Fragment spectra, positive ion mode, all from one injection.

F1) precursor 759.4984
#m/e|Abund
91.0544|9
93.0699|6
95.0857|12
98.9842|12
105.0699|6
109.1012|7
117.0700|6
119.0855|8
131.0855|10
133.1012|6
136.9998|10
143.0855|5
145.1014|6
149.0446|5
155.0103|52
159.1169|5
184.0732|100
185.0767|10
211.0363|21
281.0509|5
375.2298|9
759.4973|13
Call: Small ions: 159.1169 C12H15+, 149.0446 C5H9O5+, 145.1014 C11H13+, 143.0855 C11H11+, 133.1012 C10H13+, 131.0855 C10H11+, 119.0855 C9H11+, 117.0700 C9H9+, 109.1012 C8H13+, 105.0699 C8H9+, 95.0857 C7H11+, 93.0699 C7H9+, 91.0544 C7H7+. Ranked ion formulas (unconfirmed): C42H72NaO10+, score 0.08. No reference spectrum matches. Retention time: 2310 s.

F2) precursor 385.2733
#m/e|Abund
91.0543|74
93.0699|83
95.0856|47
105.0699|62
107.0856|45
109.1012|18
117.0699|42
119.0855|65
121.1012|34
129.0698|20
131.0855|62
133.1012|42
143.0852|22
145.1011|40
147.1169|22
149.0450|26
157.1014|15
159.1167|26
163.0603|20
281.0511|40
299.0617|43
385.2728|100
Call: Small ions: 163.0603 C6H11O5+, 159.1167 C12H15+, 157.1014 C12H13+, 147.1169 C11H15+, 145.1011 C11H13+, 143.0852 C11H11+, 133.1012 C10H13+, 131.0855 C10H11+, 129.0698 C10H9+, 121.1012 C9H13+, 119.0855 C9H11+, 117.0699 C9H9+, 109.1012 C8H13+, 107.0856 C8H11+, 105.0699 C8H9+, 95.0856 C7H11+, 93.0699 C7H9+, 91.0543 C7H7+. No formula scored well. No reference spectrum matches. Retention time: 2214 s.

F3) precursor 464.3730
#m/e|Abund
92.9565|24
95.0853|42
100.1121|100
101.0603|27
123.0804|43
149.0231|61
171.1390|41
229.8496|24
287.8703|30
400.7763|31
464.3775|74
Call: Tentative composition C28H50NO4+. Retention time: 2317 s.
Peak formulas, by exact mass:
95.0853 = C7H11+
100.1121 = C6H14N+
101.0603 = C5H9O2+
123.0804 = C8H11O+
149.0231 = C8H5O3+
464.3775 = C28H50NO4+ (precursor)

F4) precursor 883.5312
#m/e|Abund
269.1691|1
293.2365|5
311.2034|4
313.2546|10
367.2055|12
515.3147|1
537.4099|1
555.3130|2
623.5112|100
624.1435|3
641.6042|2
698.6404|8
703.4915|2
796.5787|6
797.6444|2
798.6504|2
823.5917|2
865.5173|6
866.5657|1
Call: Probably PI 38:6, C47H79O13P, as [M+H]+. Retention time: 2317 s.
Peak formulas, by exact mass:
367.2055 = C27H27O+
623.5112 = C34H71O9+

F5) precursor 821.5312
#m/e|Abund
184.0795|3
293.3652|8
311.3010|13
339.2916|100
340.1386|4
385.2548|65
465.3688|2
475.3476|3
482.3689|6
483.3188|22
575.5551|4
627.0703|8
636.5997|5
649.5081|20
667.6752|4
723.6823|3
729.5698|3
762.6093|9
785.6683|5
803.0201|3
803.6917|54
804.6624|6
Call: Tentative composition C46H78O10P+. This scan alone may not settle the call. Retention time: 2282 s.

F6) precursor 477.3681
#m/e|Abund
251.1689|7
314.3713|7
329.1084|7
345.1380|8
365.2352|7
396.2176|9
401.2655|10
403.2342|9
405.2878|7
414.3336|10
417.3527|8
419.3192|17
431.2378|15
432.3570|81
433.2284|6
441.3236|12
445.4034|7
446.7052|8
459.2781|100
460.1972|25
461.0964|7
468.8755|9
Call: Tentative composition C28H49N2O4+. This scan alone may not settle the call. Retention time: 2155 s.

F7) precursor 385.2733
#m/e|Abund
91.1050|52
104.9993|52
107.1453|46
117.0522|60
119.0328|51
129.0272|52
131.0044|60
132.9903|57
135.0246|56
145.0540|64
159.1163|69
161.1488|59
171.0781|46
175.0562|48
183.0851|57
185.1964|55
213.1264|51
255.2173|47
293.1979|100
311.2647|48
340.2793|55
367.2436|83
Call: Composition C25H37O3+; not identified further. This scan alone may not settle the call. Some main peaks are unassigned, so the spectrum may be mixed. Retention time: 2283 s.

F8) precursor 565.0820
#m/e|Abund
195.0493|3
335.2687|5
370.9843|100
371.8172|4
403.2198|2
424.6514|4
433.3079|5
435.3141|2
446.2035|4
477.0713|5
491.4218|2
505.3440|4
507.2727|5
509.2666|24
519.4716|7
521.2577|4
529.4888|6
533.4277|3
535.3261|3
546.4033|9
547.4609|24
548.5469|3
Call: Tentative composition C16H27N2O16P2+. This scan alone may not settle the call. Retention time: 2186 s.

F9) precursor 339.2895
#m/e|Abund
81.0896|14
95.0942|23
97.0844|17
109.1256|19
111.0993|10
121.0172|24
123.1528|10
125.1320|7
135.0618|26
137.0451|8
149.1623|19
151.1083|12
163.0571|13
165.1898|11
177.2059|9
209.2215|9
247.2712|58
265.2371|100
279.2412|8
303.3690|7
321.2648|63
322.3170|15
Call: Composition C21H39O3+; not identified further. This scan alone may not settle the call. Some main peaks are unassigned, so the spectrum may be mixed. Retention time: 2327 s.

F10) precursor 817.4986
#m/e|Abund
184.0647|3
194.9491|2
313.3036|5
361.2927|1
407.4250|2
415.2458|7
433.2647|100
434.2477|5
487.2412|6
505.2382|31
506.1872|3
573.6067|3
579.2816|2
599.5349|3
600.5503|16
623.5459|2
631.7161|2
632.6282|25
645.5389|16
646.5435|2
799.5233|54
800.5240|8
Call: Tentative composition C44H75NaO10P+. Retention time: 2270 s.
Peak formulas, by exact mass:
487.2412 = C22H41NaO8P+
600.5503 = C40H72O3+•
645.5389 = C41H74O3P+

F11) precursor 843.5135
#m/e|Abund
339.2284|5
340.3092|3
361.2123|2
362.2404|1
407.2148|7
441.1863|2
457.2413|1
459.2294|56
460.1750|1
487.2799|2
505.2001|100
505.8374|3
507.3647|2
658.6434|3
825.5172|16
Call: Tentative composition C46H77NaO10P+. Retention time: 2289 s.
Peak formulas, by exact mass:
505.2001 = C26H34O8P+

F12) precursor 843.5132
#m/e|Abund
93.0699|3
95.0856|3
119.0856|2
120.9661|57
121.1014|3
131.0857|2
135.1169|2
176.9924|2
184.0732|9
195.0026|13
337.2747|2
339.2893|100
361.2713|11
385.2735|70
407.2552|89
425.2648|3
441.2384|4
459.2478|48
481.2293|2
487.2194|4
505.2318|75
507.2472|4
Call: Ion C46H77NaO10P+, likely [M+Na]+ of C46H77O10P; structure open. Class: Glycerophospholipids. Retention time: 2223 s.
Peak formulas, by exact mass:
195.0026 = C3H9NaO6P+
339.2893 = C21H39O3+
361.2713 = C21H38NaO3+
385.2735 = C25H37O3+
459.2478 = C21H41NaO7P+
505.2318 = C25H39NaO7P+
507.2472 = C25H41NaO7P+

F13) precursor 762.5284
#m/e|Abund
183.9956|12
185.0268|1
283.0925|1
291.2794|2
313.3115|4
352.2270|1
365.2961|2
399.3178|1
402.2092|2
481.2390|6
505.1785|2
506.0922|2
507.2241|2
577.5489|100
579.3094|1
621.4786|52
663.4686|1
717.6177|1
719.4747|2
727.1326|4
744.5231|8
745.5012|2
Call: Tentatively the lipid PS 34:1 (C40H76NO10P, [M+H]+). Retention time: 2177 s.

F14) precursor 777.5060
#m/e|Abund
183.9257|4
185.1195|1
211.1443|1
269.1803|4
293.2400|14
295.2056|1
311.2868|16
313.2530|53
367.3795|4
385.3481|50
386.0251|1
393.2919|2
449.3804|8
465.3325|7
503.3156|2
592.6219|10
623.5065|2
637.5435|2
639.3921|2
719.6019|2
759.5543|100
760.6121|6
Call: Tentative composition C44H74O9P+. Retention time: 2257 s.
Peak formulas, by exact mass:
313.2530 = C22H33O+
385.3481 = C27H45O+
465.3325 = C24H50O6P+

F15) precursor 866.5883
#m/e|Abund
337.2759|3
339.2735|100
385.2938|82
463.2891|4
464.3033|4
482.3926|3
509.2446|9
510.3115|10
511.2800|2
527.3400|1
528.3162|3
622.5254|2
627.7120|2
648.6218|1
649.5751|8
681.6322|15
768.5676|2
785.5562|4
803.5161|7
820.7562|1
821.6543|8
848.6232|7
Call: Tentative composition C48H85NO10P+. Class: Glycerophospholipids. Retention time: 2217 s.
Peak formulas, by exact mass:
385.2938 = C22H41O5+
510.3115 = C28H47O6P+•
649.5751 = C41H77O5+

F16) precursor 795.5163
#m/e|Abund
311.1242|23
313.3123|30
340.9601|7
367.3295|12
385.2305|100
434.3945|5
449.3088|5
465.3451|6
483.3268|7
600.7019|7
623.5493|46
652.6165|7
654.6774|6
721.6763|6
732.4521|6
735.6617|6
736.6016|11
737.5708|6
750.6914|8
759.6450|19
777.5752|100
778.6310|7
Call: Composition C44H76O10P+; not identified further. This scan alone may not settle the call. Retention time: 2267 s.

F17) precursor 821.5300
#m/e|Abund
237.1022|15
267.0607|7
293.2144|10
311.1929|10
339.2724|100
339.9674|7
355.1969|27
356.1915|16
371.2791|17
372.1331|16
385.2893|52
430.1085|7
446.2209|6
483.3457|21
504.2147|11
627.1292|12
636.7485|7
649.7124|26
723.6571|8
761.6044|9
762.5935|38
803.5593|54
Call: Tentative composition C46H78O10P+. Another ion of the same compound would help confirm this. Some main peaks are unassigned, so the spectrum may be mixed. Retention time: 2219 s.

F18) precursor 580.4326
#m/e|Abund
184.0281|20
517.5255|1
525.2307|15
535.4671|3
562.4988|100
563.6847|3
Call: Tentative composition C30H63NO7P+. Some main peaks are unassigned, so the spectrum may be mixed. Retention time: 2128 s.

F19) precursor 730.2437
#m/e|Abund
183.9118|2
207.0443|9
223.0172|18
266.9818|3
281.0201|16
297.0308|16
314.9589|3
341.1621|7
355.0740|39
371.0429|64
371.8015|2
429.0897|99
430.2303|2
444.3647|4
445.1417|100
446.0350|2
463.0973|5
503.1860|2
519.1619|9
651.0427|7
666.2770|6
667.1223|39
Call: Ranked ion formulas (unconfirmed): C34H40N3O15+, score 0.12. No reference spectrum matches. Retention time: 2142 s.

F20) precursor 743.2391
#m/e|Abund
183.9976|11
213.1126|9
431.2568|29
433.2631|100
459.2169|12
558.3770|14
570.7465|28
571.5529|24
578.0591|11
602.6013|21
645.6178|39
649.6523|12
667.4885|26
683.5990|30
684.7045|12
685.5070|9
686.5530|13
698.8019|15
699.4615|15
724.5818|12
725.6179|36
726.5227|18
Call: Tentative composition C33H43O19+. This scan alone may not settle the call. Some main peaks are unassigned, so the spectrum may be mixed. Retention time: 2208 s.

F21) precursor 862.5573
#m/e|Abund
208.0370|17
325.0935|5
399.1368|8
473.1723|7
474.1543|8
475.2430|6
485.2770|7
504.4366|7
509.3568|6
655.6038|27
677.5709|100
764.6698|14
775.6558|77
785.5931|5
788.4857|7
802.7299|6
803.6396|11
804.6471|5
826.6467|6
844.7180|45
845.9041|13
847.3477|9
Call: Composition C46H82NNaO10P+; not identified further. This scan alone may not settle the call. Retention time: 2130 s.

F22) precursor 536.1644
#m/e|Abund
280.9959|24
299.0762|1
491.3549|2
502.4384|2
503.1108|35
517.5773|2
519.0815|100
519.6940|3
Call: Likely siloxane background ion. This scan alone may not settle the call. Retention time: 2294 s.

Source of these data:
Organism or sample type: Mus musculus
Acquired on: LTQ Orbitrap Velos
Time: 7 days
Material: lung
Method: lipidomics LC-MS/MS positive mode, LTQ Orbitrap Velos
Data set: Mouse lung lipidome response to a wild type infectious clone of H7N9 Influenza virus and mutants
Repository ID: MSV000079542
